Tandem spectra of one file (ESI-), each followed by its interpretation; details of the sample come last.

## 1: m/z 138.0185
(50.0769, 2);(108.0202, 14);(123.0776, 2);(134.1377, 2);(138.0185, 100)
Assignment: Reads as inorganic or metal-containing ion. A better scan would help confirm this. Retention time: 22.9 min. Energy setting: 21.5.

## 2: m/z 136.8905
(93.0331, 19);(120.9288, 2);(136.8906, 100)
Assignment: Reads as inorganic or metal-containing ion. A better scan would help confirm this. Retention time: 22.9 min. Energy setting: 21.5.

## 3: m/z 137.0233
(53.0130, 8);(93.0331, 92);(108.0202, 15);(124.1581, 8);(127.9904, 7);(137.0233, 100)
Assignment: Losses from the precursor: CO2 to 93.0331. Formula: undetermined. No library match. The spectrum may be mixed. Retention time: 22.9 min. Energy setting: 21.5.

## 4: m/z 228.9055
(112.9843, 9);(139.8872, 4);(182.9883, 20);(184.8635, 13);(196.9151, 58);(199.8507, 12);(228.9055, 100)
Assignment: Reads as inorganic or metal-containing ion. Retention time: 22.9 min. Energy setting: 21.5.

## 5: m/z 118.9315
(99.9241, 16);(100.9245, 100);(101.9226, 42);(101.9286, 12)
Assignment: Reads as inorganic or metal-containing ion. The spectrum may be mixed. Retention time: 22.9 min. Energy setting: 21.5.

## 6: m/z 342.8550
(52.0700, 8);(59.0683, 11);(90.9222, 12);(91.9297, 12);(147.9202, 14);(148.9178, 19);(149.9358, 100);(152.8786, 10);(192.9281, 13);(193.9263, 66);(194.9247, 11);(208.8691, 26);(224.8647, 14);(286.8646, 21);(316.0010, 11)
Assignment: Reads as inorganic or metal-containing ion. Retention time: 22.9 min. Energy setting: 21.5.

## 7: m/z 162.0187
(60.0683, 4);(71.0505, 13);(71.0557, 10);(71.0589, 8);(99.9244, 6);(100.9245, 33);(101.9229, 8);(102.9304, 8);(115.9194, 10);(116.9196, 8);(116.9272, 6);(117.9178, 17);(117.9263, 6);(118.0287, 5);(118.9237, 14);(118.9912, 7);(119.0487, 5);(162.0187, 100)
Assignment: Reads as inorganic or metal-containing ion. The spectrum may be mixed. Retention time: 22.9 min. Energy setting: 21.5.

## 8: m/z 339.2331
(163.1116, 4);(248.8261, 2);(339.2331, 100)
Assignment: [M-H]- of C23H32O2, probably 2,2`-Methylenebis(6-tert-butyl-p-cresol), Cc1cc(Cc2cc(C)cc(C(C)(C)C)c2O)c(O)c(C(C)(C)C)c1. Retention time: 22.9 min. Energy setting: 21.5.

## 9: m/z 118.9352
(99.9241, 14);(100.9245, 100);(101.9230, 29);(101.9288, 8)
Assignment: Reads as inorganic or metal-containing ion. The spectrum may be mixed. Retention time: 22.9 min. Energy setting: 21.5.

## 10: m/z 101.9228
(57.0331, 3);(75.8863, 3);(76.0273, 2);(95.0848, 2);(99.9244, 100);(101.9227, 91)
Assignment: Reads as inorganic or metal-containing ion. A better scan would help confirm this. The spectrum may be mixed. Retention time: 22.9 min. Energy setting: 21.5.

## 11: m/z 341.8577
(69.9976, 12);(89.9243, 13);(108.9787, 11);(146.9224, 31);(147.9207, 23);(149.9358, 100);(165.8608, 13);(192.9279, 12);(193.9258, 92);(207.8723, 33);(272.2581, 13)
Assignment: Reads as inorganic or metal-containing ion. Retention time: 22.9 min. Energy setting: 21.5.

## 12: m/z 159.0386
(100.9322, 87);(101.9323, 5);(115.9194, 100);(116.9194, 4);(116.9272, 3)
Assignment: Reads as inorganic or metal-containing ion. The spectrum may be mixed. Retention time: 22.9 min. Energy setting: 21.5.

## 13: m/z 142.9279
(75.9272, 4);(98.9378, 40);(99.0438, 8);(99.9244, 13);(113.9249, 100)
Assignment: Reads as inorganic or metal-containing ion. Retention time: 22.9 min. Energy setting: 21.5.

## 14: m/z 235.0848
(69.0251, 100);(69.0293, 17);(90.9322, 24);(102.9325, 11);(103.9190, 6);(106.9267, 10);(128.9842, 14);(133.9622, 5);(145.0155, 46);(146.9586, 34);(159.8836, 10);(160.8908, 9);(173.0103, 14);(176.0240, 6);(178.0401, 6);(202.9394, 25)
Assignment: Reads as inorganic or metal-containing ion. A better scan would help confirm this. Retention time: 23.0 min. Energy setting: 21.5.

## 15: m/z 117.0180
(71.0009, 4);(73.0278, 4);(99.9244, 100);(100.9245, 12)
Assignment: Reads as inorganic or metal-containing ion. The spectrum may be mixed. Retention time: 23.0 min. Energy setting: 21.5.

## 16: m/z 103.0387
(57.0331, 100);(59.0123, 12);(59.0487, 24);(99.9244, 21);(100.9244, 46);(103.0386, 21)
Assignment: Losses from the precursor: CH2O2 to 57.0331. Formula: undetermined. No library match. The spectrum may be mixed. Retention time: 23.0 min. Energy setting: 21.5.

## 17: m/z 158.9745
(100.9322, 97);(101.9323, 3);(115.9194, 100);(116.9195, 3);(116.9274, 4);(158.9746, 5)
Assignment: Reads as inorganic or metal-containing ion. Retention time: 23.0 min. Energy setting: 21.5.

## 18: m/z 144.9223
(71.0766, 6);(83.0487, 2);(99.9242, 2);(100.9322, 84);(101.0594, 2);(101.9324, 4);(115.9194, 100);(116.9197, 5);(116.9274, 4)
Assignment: Reads as inorganic or metal-containing ion. Retention time: 23.0 min. Energy setting: 21.5.

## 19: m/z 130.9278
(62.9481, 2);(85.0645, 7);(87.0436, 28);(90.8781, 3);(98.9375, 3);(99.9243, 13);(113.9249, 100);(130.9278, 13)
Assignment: Reads as inorganic or metal-containing ion. Retention time: 23.0 min. Energy setting: 21.5.

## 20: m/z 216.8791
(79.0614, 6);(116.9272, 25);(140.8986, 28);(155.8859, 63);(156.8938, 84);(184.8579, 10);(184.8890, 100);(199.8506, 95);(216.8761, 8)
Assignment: Reads as inorganic or metal-containing ion. The spectrum may be mixed. Retention time: 23.0 min. Energy setting: 21.5.

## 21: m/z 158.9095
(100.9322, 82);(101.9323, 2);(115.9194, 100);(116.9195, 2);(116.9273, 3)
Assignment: Reads as inorganic or metal-containing ion. The spectrum may be mixed. Retention time: 23.0 min. Energy setting: 21.5.

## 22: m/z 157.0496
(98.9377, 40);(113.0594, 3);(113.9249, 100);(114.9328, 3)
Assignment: Reads as inorganic or metal-containing ion. The spectrum may be mixed. Retention time: 23.0 min. Energy setting: 21.5.

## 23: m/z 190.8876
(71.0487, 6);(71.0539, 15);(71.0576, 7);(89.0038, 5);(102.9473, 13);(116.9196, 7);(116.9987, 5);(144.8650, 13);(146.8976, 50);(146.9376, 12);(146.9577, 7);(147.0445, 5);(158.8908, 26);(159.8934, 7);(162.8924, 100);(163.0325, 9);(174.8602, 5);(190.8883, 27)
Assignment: Reads as inorganic or metal-containing ion. The spectrum may be mixed. Retention time: 23.0 min. Energy setting: 21.5.

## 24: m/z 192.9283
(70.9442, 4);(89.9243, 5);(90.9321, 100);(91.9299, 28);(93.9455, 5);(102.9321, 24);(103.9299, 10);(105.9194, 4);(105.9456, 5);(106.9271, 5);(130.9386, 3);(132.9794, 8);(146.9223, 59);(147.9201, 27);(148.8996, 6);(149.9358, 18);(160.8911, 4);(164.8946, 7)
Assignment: Reads as inorganic or metal-containing ion. Retention time: 23.0 min. Energy setting: 21.5.

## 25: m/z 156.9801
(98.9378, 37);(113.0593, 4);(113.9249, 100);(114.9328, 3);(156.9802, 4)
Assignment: Reads as inorganic or metal-containing ion. Retention time: 23.0 min. Energy setting: 21.5.

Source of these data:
Organism: Solanum lycopersicum
Mass spectrometer: Thermo Q Exactive Plus Orbitrap
Method: C30 reversed phase, negative mode
Extract: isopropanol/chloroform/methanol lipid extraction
Strain: Moneymaker
Treatment: control (no waterlogging)
Material: roots
Sample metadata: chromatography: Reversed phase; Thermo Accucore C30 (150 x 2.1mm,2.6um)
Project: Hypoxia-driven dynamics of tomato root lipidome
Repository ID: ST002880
